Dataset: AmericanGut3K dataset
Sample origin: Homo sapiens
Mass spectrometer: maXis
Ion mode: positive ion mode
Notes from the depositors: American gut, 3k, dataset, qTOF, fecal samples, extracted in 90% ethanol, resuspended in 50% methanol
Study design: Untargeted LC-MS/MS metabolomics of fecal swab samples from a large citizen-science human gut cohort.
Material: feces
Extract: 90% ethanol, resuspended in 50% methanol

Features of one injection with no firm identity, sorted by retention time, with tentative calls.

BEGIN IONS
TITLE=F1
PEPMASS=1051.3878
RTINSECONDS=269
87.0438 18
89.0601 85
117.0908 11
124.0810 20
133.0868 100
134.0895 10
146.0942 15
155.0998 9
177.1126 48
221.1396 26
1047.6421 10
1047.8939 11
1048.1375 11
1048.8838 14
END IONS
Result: By mass alone: 89.0601 C4H9O2+, 87.0438 C4H7O2+. Formula: undetermined. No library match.

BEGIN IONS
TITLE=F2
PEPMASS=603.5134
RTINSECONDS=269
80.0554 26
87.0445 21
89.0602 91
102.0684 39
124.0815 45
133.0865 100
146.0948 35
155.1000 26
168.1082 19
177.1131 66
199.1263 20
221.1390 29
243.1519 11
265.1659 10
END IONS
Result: By mass alone: 89.0602 C4H9O2+, 87.0445 C4H7O2+. Formula: undetermined. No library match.

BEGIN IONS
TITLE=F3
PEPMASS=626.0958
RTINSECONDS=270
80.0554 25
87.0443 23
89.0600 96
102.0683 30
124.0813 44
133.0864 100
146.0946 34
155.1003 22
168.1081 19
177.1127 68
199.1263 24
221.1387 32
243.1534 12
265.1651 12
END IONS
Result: By mass alone: 89.0600 C4H9O2+, 87.0443 C4H7O2+. Formula: undetermined. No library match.

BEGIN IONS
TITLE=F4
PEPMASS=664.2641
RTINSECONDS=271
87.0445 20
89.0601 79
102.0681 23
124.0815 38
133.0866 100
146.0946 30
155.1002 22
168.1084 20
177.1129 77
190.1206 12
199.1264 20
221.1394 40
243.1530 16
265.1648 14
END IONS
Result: By mass alone: 89.0601 C4H9O2+, 87.0445 C4H7O2+. Formula: undetermined. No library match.

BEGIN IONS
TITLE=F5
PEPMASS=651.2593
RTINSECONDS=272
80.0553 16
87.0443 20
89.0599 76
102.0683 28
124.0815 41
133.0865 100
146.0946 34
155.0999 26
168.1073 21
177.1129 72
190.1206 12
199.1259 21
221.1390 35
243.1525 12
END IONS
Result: By mass alone: 89.0599 C4H9O2+, 87.0443 C4H7O2+. Formula: undetermined. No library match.

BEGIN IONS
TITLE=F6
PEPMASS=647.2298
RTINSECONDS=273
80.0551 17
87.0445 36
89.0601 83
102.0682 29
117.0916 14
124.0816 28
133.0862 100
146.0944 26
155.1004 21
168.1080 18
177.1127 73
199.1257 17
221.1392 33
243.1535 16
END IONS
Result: Best ion formula, uncertain: C32H39O14+. A better scan would help confirm this.
Annotated peaks: 87.0445 C4H7O2+; 89.0601 C4H9O2+; 117.0916 C6H13O2+
Structure candidates for C32H38O14 [M+H]+, most likely first: Sagittatoside B, COc1ccc(-c2oc3c(CC=C(C)C)c(O)cc(O)c3c(=O)c2OC2OC(C)C(O)C(O)C2OC2OCC(O)C(O)C2O)cc1 (0.23); something else (0.77)

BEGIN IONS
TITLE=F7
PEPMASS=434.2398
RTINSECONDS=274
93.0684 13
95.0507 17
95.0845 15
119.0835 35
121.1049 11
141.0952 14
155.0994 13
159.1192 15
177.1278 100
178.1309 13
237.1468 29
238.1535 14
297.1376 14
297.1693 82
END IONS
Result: Best ion formula, uncertain: C20H36NO9+. A better scan would help confirm this.
Annotated peaks: 95.0845 C7H11+; 177.1278 C12H17O+; 237.1468 C14H21O3+; 297.1693 C16H25O5+

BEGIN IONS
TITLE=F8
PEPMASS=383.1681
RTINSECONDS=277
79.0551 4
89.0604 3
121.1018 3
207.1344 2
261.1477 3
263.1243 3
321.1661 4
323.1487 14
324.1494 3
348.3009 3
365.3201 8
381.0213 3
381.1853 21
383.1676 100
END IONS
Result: Best ion formula, uncertain: C17H28NaO8+. A better scan would help confirm this.

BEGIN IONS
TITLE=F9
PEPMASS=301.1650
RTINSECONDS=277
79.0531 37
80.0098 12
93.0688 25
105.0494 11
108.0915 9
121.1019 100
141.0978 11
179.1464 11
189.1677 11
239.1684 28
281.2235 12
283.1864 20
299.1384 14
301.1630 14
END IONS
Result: Best ion formula, uncertain: C15H25O6+.
Annotated peaks: 79.0531 C6H7+; 93.0688 C7H9+; 121.1019 C9H13+; 301.1630 C15H25O6+ (precursor)

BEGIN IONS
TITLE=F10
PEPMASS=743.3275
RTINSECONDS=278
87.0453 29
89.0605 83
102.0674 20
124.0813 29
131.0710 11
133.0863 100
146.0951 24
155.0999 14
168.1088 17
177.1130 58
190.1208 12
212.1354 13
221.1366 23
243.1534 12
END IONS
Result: By mass alone: 131.0710 C6H11O3+, 89.0605 C4H9O2+. Formula: undetermined. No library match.

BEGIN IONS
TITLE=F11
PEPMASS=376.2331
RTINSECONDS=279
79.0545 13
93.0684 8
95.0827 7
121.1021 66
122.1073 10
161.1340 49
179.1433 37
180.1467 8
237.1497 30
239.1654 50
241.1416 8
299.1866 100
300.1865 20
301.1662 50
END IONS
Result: The ion is C18H34NO7+.

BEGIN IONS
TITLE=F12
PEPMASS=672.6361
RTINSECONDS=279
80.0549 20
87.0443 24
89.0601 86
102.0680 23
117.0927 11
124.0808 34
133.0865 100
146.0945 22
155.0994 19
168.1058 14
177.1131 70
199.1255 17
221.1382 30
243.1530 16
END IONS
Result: By mass alone: 89.0601 C4H9O2+, 87.0443 C4H7O2+. Formula: undetermined. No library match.

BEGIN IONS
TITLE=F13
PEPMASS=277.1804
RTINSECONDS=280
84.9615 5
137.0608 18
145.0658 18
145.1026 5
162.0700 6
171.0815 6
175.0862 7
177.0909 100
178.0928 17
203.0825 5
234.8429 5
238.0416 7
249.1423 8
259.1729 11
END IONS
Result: The ion is C17H25O3+. A better scan would help confirm this.
Annotated peaks: 177.0909 C11H13O2+

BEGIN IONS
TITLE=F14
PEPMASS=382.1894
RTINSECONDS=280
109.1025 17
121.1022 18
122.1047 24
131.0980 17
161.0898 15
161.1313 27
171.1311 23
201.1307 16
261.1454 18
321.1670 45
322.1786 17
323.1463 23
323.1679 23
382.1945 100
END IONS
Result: Formula: undetermined. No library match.

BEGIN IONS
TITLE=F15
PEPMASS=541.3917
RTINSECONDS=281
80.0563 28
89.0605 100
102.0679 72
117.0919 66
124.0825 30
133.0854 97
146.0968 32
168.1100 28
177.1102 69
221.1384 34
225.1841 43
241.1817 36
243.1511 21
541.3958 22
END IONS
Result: The ion is C27H57O10+. A better scan would help confirm this.

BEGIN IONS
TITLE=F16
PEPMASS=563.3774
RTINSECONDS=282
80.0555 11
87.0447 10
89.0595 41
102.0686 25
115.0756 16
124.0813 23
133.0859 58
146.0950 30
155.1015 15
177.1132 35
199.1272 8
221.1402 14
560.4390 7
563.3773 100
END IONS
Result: Best ion formula, uncertain: C27H56NaO10+. Another ion of the same compound would help confirm this.

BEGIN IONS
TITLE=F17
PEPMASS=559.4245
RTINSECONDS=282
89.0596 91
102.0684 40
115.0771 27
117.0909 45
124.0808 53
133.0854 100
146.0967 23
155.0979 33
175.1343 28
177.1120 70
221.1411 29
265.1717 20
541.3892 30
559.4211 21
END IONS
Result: By mass alone: 146.0967 C10H12N+, 89.0596 C4H9O2+. Formula: undetermined. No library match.

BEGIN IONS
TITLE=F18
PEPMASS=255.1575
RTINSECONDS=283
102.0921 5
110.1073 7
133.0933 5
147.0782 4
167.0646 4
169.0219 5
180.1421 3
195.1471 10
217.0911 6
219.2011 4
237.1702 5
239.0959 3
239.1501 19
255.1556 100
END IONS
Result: Best ion formula, uncertain: C12H24NaO4+. A better scan would help confirm this.

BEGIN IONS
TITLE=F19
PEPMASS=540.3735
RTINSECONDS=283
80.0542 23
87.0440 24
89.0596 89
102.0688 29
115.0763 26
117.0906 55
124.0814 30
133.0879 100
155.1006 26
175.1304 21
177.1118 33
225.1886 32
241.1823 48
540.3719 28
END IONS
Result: Best ion formula, uncertain: C26H54NO10+.
Annotated peaks: 87.0440 C4H7O2+; 89.0596 C4H9O2+; 117.0906 C6H13O2+; 241.1823 C17H23N+•; 540.3719 C26H54NO10+ (precursor)
Structure candidates for C26H50O10 [M+NH4]+, most likely first: bis[2-[2-(2-butoxyethoxy)ethoxy]ethyl] hexanedioate, CCCCOCCOCCOCCOC(=O)CCCCC(=O)OCCOCCOCCOCCCC (0.12); something else (0.88)

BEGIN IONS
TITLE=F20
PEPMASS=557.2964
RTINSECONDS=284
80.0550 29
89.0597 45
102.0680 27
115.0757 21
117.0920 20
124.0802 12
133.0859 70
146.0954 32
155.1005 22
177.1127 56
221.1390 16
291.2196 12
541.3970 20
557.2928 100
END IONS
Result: By mass alone: 146.0954 C10H12N+, 115.0757 C6H11O2+, 89.0597 C4H9O2+. Formula: undetermined. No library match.

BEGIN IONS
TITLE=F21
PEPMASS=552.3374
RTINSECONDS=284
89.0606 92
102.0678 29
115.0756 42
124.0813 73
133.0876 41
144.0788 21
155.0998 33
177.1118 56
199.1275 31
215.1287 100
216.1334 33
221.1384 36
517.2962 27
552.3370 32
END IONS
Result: By mass alone: 115.0756 C6H11O2+. Formula: undetermined. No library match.

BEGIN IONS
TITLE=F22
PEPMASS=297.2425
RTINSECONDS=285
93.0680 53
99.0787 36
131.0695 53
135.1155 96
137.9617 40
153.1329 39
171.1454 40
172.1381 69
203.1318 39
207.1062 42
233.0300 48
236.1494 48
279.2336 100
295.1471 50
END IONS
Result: The ion is C18H33O3+. A better scan would help confirm this. Much of the strong signal is not assigned to this ion.

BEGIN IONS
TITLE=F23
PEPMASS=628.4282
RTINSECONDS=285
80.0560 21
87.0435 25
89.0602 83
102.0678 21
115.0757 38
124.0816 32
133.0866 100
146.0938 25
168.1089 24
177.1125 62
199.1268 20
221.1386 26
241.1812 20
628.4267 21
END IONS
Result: By mass alone: 115.0757 C6H11O2+, 89.0602 C4H9O2+, 87.0435 C4H7O2+. Formula: undetermined. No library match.

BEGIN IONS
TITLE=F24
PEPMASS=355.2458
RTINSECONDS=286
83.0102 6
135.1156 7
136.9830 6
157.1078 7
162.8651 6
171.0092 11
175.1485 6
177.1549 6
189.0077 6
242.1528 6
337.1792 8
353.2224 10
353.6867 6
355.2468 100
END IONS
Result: Best ion formula, uncertain: C18H36NaO5+. Another ion of the same compound would help confirm this.

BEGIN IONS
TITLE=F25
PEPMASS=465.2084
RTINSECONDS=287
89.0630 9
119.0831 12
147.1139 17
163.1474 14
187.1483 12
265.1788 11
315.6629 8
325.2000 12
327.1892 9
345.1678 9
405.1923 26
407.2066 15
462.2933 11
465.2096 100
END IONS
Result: Best ion formula, uncertain: C22H34NaO9+. A better scan would help confirm this.

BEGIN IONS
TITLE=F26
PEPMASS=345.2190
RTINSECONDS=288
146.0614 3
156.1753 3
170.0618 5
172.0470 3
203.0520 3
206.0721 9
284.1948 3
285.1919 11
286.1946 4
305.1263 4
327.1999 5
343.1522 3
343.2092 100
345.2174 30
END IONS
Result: Best ion formula, uncertain: C20H29N2O3+. A better scan would help confirm this. Much of the strong signal is not assigned to this ion.

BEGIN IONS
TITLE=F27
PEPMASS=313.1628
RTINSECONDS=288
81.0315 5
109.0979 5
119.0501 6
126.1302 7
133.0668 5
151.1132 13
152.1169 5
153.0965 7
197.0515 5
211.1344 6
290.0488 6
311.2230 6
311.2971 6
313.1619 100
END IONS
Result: Best ion formula, uncertain: C14H26NaO6+. A better scan would help confirm this.

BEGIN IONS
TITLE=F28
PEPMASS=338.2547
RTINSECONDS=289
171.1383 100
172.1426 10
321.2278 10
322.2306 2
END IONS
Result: Likely 2-[2-[2-(2-hydroxyethoxy)ethoxy]ethoxy]ethyl octanoate, CCCCCCCC(=O)OCCOCCOCCOCCO (C16H32O6, [M+NH4]+). Class: Fatty Acyls.
Annotated peaks: 171.1383 C10H19O2+ (*CCOC(=O)CCCCCCC); 321.2278 C16H33O6+
Structure candidates for C16H32O6 [M+NH4]+, most likely first: 2-[2-[2-(2-hydroxyethoxy)ethoxy]ethoxy]ethyl octanoate, CCCCCCCC(=O)OCCOCCOCCOCCO (0.70); CCCCC(CC)C(=O)OCCOCCOCCOCCO (0.04); something else (0.26)

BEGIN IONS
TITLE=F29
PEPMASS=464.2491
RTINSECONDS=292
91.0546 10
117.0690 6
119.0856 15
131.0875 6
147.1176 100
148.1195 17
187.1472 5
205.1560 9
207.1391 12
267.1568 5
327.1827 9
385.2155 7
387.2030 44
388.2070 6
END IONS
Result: Best ion formula, uncertain: C21H38NO10+.
